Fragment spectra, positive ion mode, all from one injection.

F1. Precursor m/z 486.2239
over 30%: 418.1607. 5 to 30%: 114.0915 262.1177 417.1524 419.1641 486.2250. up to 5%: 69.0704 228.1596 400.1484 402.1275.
Small ions: 114.0915 C6H12NO+. RT = 1.9 min

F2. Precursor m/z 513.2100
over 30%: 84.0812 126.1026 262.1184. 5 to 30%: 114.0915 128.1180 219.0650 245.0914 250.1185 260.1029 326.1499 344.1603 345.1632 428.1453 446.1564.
Small ions: 128.1180 C6H14N3+, 126.1026 C6H12N3+, 114.0915 C6H12NO+, 84.0812 C5H10N+. RT = 1.8 min

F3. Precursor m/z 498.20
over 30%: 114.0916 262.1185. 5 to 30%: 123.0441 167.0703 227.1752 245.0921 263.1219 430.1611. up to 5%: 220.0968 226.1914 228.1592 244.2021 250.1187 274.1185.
Small ions: 123.0441 C7H7O2+, 114.0916 C6H12NO+. RT = 1.8 min

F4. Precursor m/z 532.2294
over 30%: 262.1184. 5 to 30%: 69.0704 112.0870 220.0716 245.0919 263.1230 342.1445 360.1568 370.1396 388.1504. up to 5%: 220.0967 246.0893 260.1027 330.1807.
Small ions: 112.0870 C5H10N3+, 69.0704 C5H9+. RT = 1.6 min

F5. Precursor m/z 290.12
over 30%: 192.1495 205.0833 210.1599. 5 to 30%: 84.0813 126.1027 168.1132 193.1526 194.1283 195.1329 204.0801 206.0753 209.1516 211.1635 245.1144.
Small ions: 84.0813 C5H10N+. RT = 1.5 min

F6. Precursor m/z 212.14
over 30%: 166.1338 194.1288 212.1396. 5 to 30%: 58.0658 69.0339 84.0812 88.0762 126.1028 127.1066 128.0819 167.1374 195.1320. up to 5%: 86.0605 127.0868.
Small ions: 166.1338 C9H16N3+, 128.0819 C5H10N3O+, 126.1028 C6H12N3+, 88.0762 C4H10NO+, 84.0812 C5H10N+, 69.0339 C4H5O+, 58.0658 C3H8N+. RT = 1.4 min

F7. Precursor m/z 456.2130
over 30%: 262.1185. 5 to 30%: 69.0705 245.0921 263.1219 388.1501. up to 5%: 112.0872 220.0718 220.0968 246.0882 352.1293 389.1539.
Small ions: 69.0705 C5H9+. RT = 1.9 min

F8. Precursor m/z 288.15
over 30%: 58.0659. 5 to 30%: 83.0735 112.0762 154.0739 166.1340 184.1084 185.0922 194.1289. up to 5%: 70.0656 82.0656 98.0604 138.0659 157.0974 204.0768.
Small ions: 166.1340 C9H16N3+, 58.0659 C3H8N+. RT = 1.9 min

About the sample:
Sample origin: Euphorbiaceae
Acquired on: Q-Exactive Plus
Preparation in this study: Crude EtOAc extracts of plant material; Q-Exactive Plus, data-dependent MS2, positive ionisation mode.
Method: Q-Exactive Plus, ddMS2, positive mode
Extract: ethyl acetate
Setting: New Caledonia
Material: plant crude extract
Title: New Caledonian Euphorbiaceae part1
MassIVE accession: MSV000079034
